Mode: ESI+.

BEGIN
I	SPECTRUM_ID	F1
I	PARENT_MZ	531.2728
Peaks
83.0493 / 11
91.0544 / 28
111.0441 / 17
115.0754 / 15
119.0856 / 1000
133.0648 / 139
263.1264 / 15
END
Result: Candidate ion formulas, none certain: C33H39O6+ 0.59. If C33H39O6+: fragment formulas: 133.0648 C9H9O+, 119.0856 C9H11+. Retention 6.5 min.

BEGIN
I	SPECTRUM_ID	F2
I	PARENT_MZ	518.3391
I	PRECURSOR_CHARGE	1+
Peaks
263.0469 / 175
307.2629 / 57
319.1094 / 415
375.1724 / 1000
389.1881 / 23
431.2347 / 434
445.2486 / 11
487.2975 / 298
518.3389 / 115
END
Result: Candidate ion formulas, none certain: C30H49NO4P+ 0.42. Precursor loses CH5N to 487.2975. Retention 6.4 min.

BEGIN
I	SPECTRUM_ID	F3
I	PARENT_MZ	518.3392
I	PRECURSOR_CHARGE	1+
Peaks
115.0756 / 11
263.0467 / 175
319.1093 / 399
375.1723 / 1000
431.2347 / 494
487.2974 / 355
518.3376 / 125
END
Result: Candidate ion formulas, none certain: C30H49NO4P+ 0.42. Precursor loses CH5N to 487.2974. Retention 6.5 min.

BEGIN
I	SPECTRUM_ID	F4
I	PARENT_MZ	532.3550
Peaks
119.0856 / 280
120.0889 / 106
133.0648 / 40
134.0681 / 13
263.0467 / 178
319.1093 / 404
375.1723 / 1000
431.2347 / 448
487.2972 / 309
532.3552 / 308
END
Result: Precursor loses C2H7N to 487.2972. By mass alone: 119.0856 C9H11+. Retention 6.5 min.

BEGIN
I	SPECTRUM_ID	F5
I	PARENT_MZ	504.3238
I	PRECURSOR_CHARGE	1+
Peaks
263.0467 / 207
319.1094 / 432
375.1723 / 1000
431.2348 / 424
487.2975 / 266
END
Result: Tentatively CC(C)(C)c1cc2c(c(C(C)(C)C)c1)OP(=O)(O)Oc1c(cc(C(C)(C)C)cc1C(C)(C)C)C2 (C29H43O4P, [M+NH4]+). Retention 6.4 min.
Possible structures for C29H43O4P [M+NH4]+ (probability): 63% CC(C)(C)c1cc2c(c(C(C)(C)C)c1)OP(=O)(O)Oc1c(cc(C(C)(C)C)cc1C(C)(C)C)C2 | 37% none of these

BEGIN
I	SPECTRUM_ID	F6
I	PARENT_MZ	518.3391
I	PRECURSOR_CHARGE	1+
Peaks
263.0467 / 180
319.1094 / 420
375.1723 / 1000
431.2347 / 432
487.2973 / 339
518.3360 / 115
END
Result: Candidate ion formulas, none certain: C30H49NO4P+ 0.36. Precursor loses CH5N to 487.2973. Retention 6.6 min.

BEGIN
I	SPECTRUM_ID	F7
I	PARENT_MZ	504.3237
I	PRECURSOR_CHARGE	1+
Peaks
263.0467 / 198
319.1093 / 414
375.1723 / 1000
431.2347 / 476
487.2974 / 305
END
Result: Main product ions: 487.2974 C29H44O4P+, 431.2347 C25H36O4P+, 375.1723 C21H28O4P+, 319.1093 C17H20O4P+, 263.0467 C13H12O4P+. Tentatively CC(C)(C)c1cc2c(c(C(C)(C)C)c1)OP(=O)(O)Oc1c(cc(C(C)(C)C)cc1C(C)(C)C)C2 (C29H43O4P, [M+NH4]+). Retention 6.6 min.
Possible structures for C29H43O4P [M+NH4]+ (probability): 63% CC(C)(C)c1cc2c(c(C(C)(C)C)c1)OP(=O)(O)Oc1c(cc(C(C)(C)C)cc1C(C)(C)C)C2 | 37% none of these

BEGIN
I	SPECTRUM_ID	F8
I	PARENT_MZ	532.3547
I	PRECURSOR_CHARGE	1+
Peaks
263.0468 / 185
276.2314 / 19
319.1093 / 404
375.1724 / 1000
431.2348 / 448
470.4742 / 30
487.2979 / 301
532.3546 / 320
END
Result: Candidate ion formulas, none certain: C31H51NO4P+ 0.33. Precursor loses C2H7N to 487.2979. Retention 6.4 min.

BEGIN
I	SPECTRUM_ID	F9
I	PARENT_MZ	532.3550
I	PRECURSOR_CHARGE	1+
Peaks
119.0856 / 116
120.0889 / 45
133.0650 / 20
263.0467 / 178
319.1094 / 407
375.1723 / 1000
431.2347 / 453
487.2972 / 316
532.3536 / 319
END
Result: Best ion formula, uncertain: C31H48NO6+. What was isolated is the M+2 isotope of that ion. Retention 6.6 min.

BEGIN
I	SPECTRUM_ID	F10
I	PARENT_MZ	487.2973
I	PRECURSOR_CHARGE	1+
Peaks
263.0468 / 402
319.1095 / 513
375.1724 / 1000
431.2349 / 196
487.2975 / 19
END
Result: Main product ions: 375.1724 C21H28O4P+, 319.1095 C17H20O4P+. Tentatively CC(C)(C)c1cc2c(c(C(C)(C)C)c1)OP(=O)(O)Oc1c(cc(C(C)(C)C)cc1C(C)(C)C)C2 (C29H43O4P, [M+H]+). Likely class: Organic phosphoric acids and derivatives. Retention 6.4 min.
Possible structures for C29H43O4P [M+H]+ (probability): 54% CC(C)(C)c1cc2c(c(C(C)(C)C)c1)OP(=O)(O)Oc1c(cc(C(C)(C)C)cc1C(C)(C)C)C2 | 4% CC(C)(C)c1ccc2c(C(C)(C)C)c1Cc1c(C(C)(C)C)ccc(c1C(C)(C)C)OP(=O)(O)O2 | 4% COP1(=O)Oc2c(cc(C(C)(C)C)cc2C(C)(C)C)-c2cc(C(C)(C)C)cc(C(C)(C)C)c2O1 | 4% CC(C)(C)c1cc2c(c(C(C)(C)C)c1)Cc1c(cc(C(C)(C)C)cc1C(C)(C)C)OP(=O)(O)O2 | 34% none of these

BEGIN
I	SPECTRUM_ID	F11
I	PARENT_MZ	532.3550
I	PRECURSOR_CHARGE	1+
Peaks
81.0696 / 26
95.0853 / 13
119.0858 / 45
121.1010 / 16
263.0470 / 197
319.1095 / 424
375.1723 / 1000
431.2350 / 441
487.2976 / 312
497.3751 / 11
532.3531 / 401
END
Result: Best ion formula, uncertain: C31H48NO6+. What was isolated is the M+2 isotope of that ion. Retention 7.0 min.

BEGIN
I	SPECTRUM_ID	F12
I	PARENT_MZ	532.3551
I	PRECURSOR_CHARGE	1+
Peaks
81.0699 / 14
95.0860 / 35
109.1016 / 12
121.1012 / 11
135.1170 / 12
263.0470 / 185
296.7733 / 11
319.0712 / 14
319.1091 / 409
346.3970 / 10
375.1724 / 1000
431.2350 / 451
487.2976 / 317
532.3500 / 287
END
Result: Candidate ion formulas, none certain: C31H51NO4P+ 0.33. Precursor loses C2H7N to 487.2976. Retention 7.1 min.

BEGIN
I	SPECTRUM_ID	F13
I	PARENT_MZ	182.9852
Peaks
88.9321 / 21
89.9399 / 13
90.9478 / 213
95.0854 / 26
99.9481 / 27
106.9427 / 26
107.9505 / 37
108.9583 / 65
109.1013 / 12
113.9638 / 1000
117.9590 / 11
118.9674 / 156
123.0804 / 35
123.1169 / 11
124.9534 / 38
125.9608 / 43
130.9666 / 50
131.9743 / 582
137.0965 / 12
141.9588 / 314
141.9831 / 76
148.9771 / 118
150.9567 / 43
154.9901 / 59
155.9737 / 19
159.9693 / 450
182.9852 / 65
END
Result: Reads as inorganic or metal-containing ion. Retention 6.8 min.

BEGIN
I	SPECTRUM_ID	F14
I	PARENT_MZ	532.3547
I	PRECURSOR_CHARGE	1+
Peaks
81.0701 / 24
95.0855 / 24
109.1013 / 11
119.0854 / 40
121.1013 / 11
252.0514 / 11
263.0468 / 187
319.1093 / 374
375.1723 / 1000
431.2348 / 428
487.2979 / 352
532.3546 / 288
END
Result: Best ion formula, uncertain: C31H48NO6+. What was isolated is the M+2 isotope of that ion. Retention 6.9 min.

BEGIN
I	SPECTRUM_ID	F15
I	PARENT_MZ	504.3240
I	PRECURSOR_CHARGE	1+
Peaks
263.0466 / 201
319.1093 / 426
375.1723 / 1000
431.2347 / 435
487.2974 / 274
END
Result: Fragments: 487.2974 C29H44O4P+, 431.2347 C25H36O4P+, 375.1723 C21H28O4P+, 319.1093 C17H20O4P+, 263.0466 C13H12O4P+. Tentatively CC(C)(C)c1cc2c(c(C(C)(C)C)c1)OP(=O)(O)Oc1c(cc(C(C)(C)C)cc1C(C)(C)C)C2 (C29H43O4P, [M+NH4]+). Retention 6.7 min.
Possible structures for C29H43O4P [M+NH4]+ (probability): 63% CC(C)(C)c1cc2c(c(C(C)(C)C)c1)OP(=O)(O)Oc1c(cc(C(C)(C)C)cc1C(C)(C)C)C2 | 37% none of these

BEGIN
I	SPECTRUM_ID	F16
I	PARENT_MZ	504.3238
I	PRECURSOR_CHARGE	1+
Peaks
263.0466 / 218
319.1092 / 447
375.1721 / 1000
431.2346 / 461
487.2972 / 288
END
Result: Main product ions: 431.2346 C25H36O4P+, 375.1721 C21H28O4P+. Tentatively CC(C)(C)c1cc2c(c(C(C)(C)C)c1)OP(=O)(O)Oc1c(cc(C(C)(C)C)cc1C(C)(C)C)C2 (C29H43O4P, [M+NH4]+). Retention 6.5 min.
Possible structures for C29H43O4P [M+NH4]+ (probability): 63% CC(C)(C)c1cc2c(c(C(C)(C)C)c1)OP(=O)(O)Oc1c(cc(C(C)(C)C)cc1C(C)(C)C)C2 | 37% none of these

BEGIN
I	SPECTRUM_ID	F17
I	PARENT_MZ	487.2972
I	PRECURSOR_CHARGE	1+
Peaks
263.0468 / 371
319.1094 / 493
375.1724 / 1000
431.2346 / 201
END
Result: Peaks explained: 431.2346 C25H36O4P+, 375.1724 C21H28O4P+, 319.1094 C17H20O4P+, 263.0468 C13H12O4P+. Tentatively CC(C)(C)c1cc2c(c(C(C)(C)C)c1)OP(=O)(O)Oc1c(cc(C(C)(C)C)cc1C(C)(C)C)C2 (C29H43O4P, [M+H]+). Likely class: Organic phosphoric acids and derivatives. Retention 6.5 min.
Possible structures for C29H43O4P [M+H]+ (probability): 54% CC(C)(C)c1cc2c(c(C(C)(C)C)c1)OP(=O)(O)Oc1c(cc(C(C)(C)C)cc1C(C)(C)C)C2 | 4% CC(C)(C)c1ccc2c(C(C)(C)C)c1Cc1c(C(C)(C)C)ccc(c1C(C)(C)C)OP(=O)(O)O2 | 4% COP1(=O)Oc2c(cc(C(C)(C)C)cc2C(C)(C)C)-c2cc(C(C)(C)C)cc(C(C)(C)C)c2O1 | 4% CC(C)(C)c1cc2c(c(C(C)(C)C)c1)Cc1c(cc(C(C)(C)C)cc1C(C)(C)C)OP(=O)(O)O2 | 34% none of these

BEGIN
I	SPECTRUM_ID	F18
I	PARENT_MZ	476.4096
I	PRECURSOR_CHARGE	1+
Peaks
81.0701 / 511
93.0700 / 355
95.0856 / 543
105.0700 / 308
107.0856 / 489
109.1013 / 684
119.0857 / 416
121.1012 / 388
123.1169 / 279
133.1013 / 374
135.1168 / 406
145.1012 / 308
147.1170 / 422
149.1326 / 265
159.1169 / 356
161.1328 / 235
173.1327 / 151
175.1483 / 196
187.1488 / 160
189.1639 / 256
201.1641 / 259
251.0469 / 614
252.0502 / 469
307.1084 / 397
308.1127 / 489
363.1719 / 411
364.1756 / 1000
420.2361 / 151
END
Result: Ion C30H54NO3+, likely [M+NH4]+ of C30H50O3; structure open. This scan alone may not settle the call. Retention 6.4 min.

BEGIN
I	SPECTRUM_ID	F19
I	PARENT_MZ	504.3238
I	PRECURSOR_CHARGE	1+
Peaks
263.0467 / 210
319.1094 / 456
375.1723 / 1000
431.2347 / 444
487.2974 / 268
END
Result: Main product ions: 431.2347 C25H36O4P+, 375.1723 C21H28O4P+, 319.1094 C17H20O4P+. Tentatively CC(C)(C)c1cc2c(c(C(C)(C)C)c1)OP(=O)(O)Oc1c(cc(C(C)(C)C)cc1C(C)(C)C)C2 (C29H43O4P, [M+NH4]+). Retention 6.8 min.
Possible structures for C29H43O4P [M+NH4]+ (probability): 63% CC(C)(C)c1cc2c(c(C(C)(C)C)c1)OP(=O)(O)Oc1c(cc(C(C)(C)C)cc1C(C)(C)C)C2 | 37% none of these

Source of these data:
Organism: Homo sapiens
MS platform: Q Exactive
This injection: extract: methanol-water (1:1); material: tooth powder; method: C18 reverse phase, ESI positive, Q Exactive; clinical group: no disease reported
Project: phase2 1000 teeth
Tags: Teeth, Stains
Accession: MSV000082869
